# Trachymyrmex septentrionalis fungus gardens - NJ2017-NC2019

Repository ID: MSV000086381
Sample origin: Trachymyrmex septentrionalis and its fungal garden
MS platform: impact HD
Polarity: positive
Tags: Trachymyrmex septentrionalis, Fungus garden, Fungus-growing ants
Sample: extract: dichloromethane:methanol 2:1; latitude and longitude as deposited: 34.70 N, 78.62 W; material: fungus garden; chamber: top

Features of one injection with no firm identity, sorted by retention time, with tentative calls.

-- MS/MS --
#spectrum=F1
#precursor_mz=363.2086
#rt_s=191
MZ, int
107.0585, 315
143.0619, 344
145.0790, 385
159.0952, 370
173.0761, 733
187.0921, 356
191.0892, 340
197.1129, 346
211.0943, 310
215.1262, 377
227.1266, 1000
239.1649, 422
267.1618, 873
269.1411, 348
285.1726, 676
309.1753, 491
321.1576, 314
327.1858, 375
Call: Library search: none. No formula scored well. Mass differences fit 2 H2O to 327.1858, 3 H2O to 309.1753.

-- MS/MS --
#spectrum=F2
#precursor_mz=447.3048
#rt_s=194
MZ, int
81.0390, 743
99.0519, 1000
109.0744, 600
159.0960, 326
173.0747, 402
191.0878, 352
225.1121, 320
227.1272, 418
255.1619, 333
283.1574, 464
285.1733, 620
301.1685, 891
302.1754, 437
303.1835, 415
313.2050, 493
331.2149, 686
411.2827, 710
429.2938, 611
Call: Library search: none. No formula scored well. Mass differences fit H2O to 429.2938, 2 H2O to 411.2827.

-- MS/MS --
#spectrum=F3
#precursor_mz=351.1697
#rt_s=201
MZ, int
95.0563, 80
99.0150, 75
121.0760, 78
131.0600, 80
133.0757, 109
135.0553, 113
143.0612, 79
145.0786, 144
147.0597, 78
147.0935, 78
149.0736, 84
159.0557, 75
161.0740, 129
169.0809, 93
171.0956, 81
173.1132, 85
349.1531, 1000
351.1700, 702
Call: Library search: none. No formula scored well. Low-mass fragments fit 133.0757 C8H9N2+, 131.0600 C8H7N2+, 121.0760 C7H9N2+.

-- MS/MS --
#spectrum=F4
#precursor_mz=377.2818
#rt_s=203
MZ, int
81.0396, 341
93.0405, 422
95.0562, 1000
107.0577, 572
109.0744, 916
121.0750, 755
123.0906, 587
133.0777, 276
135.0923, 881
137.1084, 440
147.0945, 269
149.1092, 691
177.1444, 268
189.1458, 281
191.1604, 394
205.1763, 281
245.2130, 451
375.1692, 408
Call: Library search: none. No formula scored well.

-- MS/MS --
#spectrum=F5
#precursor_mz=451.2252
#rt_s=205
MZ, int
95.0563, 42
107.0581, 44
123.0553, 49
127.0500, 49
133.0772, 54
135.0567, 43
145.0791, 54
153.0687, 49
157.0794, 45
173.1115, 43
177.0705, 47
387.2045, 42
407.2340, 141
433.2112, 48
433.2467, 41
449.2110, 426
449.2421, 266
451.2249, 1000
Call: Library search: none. No formula scored well. Mass differences fit CO2 to 407.2340. Low-mass fragments fit 127.0500 C5H7N2O2+, 123.0553 C6H7N2O+.

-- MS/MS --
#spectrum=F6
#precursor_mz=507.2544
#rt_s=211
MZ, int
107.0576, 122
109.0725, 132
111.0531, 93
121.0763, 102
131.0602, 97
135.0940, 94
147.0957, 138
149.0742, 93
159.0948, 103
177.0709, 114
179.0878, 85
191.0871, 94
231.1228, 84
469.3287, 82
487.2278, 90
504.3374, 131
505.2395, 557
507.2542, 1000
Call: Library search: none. No formula scored well. Low-mass fragments fit 131.0602 C8H7N2+, 121.0763 C7H9N2+.

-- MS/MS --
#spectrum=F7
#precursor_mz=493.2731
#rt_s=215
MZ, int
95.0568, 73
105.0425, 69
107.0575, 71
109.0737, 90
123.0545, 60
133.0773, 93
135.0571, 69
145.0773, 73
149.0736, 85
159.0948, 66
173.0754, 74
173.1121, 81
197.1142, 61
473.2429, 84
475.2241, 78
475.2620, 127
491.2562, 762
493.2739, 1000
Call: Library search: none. No formula scored well. Mass differences fit H2O to 475.2620.

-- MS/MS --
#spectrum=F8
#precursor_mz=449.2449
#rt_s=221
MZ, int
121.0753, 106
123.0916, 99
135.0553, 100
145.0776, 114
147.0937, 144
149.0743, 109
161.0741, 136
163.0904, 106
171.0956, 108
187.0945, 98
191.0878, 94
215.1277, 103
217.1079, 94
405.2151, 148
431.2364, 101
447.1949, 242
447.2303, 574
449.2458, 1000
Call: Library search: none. No formula scored well. Low-mass fragments fit 123.0916 C7H11N2+.

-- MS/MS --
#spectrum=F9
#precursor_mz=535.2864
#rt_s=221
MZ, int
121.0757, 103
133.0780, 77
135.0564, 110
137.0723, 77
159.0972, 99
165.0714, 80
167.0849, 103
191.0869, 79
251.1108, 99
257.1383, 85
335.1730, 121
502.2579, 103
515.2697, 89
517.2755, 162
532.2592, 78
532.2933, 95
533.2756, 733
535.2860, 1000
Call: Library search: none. No formula scored well. Mass differences fit H2O to 517.2755. Low-mass fragments fit 121.0757 C7H9N2+.

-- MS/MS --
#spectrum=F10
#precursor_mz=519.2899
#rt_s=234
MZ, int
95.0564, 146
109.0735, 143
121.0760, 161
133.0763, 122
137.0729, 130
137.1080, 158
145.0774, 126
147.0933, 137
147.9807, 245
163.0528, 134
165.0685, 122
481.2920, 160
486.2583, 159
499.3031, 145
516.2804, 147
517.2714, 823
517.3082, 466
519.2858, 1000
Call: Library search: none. No formula scored well. Low-mass fragments fit 133.0763 C8H9N2+, 121.0760 C7H9N2+.

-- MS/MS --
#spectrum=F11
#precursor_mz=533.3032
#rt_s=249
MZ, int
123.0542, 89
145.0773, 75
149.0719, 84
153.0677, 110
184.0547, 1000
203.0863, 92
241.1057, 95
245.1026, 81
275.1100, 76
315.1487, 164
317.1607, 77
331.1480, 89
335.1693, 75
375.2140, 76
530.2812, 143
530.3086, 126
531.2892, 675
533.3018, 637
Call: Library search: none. No formula scored well.

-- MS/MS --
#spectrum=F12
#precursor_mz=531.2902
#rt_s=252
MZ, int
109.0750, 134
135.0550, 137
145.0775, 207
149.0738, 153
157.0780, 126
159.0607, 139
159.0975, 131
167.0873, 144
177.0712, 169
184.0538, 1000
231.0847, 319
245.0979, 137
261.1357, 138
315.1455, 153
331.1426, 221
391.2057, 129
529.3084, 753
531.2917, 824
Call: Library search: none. No formula scored well. Low-mass fragments fit 135.0550 C7H7N2O+.

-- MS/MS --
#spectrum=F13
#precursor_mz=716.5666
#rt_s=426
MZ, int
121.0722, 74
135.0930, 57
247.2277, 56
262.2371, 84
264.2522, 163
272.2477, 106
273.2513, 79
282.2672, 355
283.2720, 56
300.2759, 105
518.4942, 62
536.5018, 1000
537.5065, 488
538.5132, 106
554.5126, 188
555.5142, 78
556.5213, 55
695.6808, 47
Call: Composition C40H78NO9+; not identified further.

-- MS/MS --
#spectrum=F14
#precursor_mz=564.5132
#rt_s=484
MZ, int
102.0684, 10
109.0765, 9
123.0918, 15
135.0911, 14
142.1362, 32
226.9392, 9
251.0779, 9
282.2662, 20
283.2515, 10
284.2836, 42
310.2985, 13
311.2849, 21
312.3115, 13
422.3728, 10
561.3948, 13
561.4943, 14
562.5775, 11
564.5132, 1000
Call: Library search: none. No formula scored well. Low-mass fragments fit 123.0918 C7H11N2+, 109.0765 C6H9N2+.
